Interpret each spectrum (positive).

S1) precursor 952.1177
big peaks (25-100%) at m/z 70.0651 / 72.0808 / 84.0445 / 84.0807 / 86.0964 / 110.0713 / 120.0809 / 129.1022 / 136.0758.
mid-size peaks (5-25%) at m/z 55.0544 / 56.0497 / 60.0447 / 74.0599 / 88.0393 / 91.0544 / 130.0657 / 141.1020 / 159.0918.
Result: Fragments with one fitting formula: 159.0918 C10H11N2+, 141.1020 C7H13N2O+, 136.0758 C8H10NO+, 130.0657 C9H8N+, 129.1022 C6H13N2O+, 120.0809 C8H10N+, 110.0713 C5H8N3+, 91.0544 C7H7+, 88.0393 C3H6NO2+, 86.0964 C5H12N+, 84.0807 C5H10N+, 84.0445 C4H6NO+, 74.0599 C3H8NO+, 72.0808 C4H10N+, 70.0651 C4H8N+, 60.0447 C2H6NO+, 56.0497 C3H6N+, 55.0544 C4H7+. Commonly read as 159.0918 (tryptophan immonium), 136.0758 (tyrosine immonium), 120.0809 (phenylalanine immonium), though other structures fit. RT = 5.0 min

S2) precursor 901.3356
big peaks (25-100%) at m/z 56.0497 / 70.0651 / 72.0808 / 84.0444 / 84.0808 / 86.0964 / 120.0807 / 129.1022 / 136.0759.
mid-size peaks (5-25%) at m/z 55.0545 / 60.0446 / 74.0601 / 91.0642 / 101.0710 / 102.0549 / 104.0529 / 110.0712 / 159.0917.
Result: Fragments with one fitting formula: 159.0917 C10H11N2+, 136.0759 C8H10NO+, 129.1022 C6H13N2O+, 120.0807 C8H10N+, 110.0712 C5H8N3+, 102.0549 C4H8NO2+, 101.0710 C4H9N2O+, 86.0964 C5H12N+, 84.0808 C5H10N+, 84.0444 C4H6NO+, 74.0601 C3H8NO+, 72.0808 C4H10N+, 70.0651 C4H8N+, 60.0446 C2H6NO+, 56.0497 C3H6N+, 55.0545 C4H7+. Commonly read as 136.0759 (tyrosine immonium), 120.0807 (phenylalanine immonium), 110.0712 (histidine immonium), though other structures fit. RT = 5.1 min

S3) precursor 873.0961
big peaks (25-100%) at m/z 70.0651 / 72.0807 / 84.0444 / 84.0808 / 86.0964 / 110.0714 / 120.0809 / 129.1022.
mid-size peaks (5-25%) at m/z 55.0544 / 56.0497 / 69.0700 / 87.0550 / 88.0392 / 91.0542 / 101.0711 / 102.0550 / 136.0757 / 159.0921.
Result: Fragments with one fitting formula: 159.0921 C10H11N2+, 136.0757 C8H10NO+, 129.1022 C6H13N2O+, 120.0809 C8H10N+, 110.0714 C5H8N3+, 102.0550 C4H8NO2+, 101.0711 C4H9N2O+, 91.0542 C7H7+, 88.0392 C3H6NO2+, 87.0550 C3H7N2O+, 86.0964 C5H12N+, 84.0808 C5H10N+, 84.0444 C4H6NO+, 72.0807 C4H10N+, 70.0651 C4H8N+, 69.0700 C5H9+, 56.0497 C3H6N+, 55.0544 C4H7+. Commonly read as 136.0757 (tyrosine immonium), 120.0809 (phenylalanine immonium), 110.0714 (histidine immonium), though other structures fit. RT = 5.1 min

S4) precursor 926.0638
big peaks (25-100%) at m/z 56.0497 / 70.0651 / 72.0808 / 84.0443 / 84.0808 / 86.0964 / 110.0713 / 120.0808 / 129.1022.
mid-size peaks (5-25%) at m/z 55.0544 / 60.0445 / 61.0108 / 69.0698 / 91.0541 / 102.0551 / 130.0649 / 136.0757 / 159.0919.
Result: Fragments with one fitting formula: 159.0919 C10H11N2+, 136.0757 C8H10NO+, 130.0649 C9H8N+, 129.1022 C6H13N2O+, 120.0808 C8H10N+, 110.0713 C5H8N3+, 102.0551 C4H8NO2+, 91.0541 C7H7+, 86.0964 C5H12N+, 84.0808 C5H10N+, 84.0443 C4H6NO+, 72.0808 C4H10N+, 70.0651 C4H8N+, 69.0698 C5H9+, 60.0445 C2H6NO+, 56.0497 C3H6N+, 55.0544 C4H7+. Commonly read as 136.0757 (tyrosine immonium), 120.0808 (phenylalanine immonium), 110.0713 (histidine immonium), though other structures fit. RT = 5.1 min

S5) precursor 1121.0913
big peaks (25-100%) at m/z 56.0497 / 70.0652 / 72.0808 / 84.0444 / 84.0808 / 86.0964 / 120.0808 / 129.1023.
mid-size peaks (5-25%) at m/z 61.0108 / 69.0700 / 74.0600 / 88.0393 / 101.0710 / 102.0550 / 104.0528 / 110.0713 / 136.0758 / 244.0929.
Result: Fragments with one fitting formula: 136.0758 C8H10NO+, 129.1023 C6H13N2O+, 120.0808 C8H10N+, 110.0713 C5H8N3+, 102.0550 C4H8NO2+, 101.0710 C4H9N2O+, 88.0393 C3H6NO2+, 86.0964 C5H12N+, 84.0808 C5H10N+, 84.0444 C4H6NO+, 74.0600 C3H8NO+, 72.0808 C4H10N+, 70.0652 C4H8N+, 69.0700 C5H9+, 56.0497 C3H6N+. Commonly read as 136.0758 (tyrosine immonium), 120.0808 (phenylalanine immonium), 110.0713 (histidine immonium), though other structures fit. RT = 5.1 min

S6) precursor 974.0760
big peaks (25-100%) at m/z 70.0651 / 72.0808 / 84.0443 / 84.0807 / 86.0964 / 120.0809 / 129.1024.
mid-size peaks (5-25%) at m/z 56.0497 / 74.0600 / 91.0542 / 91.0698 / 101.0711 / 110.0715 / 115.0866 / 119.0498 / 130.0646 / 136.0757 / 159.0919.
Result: Fragments with one fitting formula: 159.0919 C10H11N2+, 136.0757 C8H10NO+, 130.0646 C9H8N+, 129.1024 C6H13N2O+, 120.0809 C8H10N+, 115.0866 C5H11N2O+, 110.0715 C5H8N3+, 101.0711 C4H9N2O+, 91.0542 C7H7+, 86.0964 C5H12N+, 84.0807 C5H10N+, 84.0443 C4H6NO+, 74.0600 C3H8NO+, 72.0808 C4H10N+, 70.0651 C4H8N+, 56.0497 C3H6N+. Commonly read as 136.0757 (tyrosine immonium), 120.0809 (phenylalanine immonium), 110.0715 (histidine immonium), though other structures fit. RT = 5.0 min

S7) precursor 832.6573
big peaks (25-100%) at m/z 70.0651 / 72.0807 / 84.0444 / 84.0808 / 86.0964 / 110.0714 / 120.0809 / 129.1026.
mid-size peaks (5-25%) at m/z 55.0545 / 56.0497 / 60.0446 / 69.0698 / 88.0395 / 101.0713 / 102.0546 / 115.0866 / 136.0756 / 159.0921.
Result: Fragments with one fitting formula: 159.0921 C10H11N2+, 136.0756 C8H10NO+, 129.1026 C6H13N2O+, 120.0809 C8H10N+, 115.0866 C5H11N2O+, 110.0714 C5H8N3+, 102.0546 C4H8NO2+, 101.0713 C4H9N2O+, 88.0395 C3H6NO2+, 86.0964 C5H12N+, 84.0808 C5H10N+, 84.0444 C4H6NO+, 72.0807 C4H10N+, 70.0651 C4H8N+, 69.0698 C5H9+, 60.0446 C2H6NO+, 56.0497 C3H6N+, 55.0545 C4H7+. Commonly read as 136.0756 (tyrosine immonium), 120.0809 (phenylalanine immonium), 110.0714 (histidine immonium), though other structures fit. RT = 5.1 min

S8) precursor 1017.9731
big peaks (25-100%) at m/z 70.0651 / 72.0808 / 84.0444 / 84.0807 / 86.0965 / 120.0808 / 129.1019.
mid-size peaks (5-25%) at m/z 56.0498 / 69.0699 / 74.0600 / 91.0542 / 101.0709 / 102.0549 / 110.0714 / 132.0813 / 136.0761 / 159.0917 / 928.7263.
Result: Fragments with one fitting formula: 159.0917 C10H11N2+, 136.0761 C8H10NO+, 132.0813 C9H10N+, 129.1019 C6H13N2O+, 120.0808 C8H10N+, 110.0714 C5H8N3+, 102.0549 C4H8NO2+, 101.0709 C4H9N2O+, 91.0542 C7H7+, 86.0965 C5H12N+, 84.0807 C5H10N+, 84.0444 C4H6NO+, 74.0600 C3H8NO+, 72.0808 C4H10N+, 70.0651 C4H8N+, 69.0699 C5H9+, 56.0498 C3H6N+. Commonly read as 136.0761 (tyrosine immonium), 120.0808 (phenylalanine immonium), 110.0714 (histidine immonium), though other structures fit. RT = 5.0 min

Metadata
Species: Mus musculus
Acquired on: Q Exactive
Study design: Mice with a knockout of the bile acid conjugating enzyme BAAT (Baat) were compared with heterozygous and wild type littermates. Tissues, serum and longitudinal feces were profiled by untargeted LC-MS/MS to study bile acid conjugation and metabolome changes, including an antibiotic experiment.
Run details: material: ileum; extract: 70% methanol
Title: BAAT knockout mouse metabolome
MassIVE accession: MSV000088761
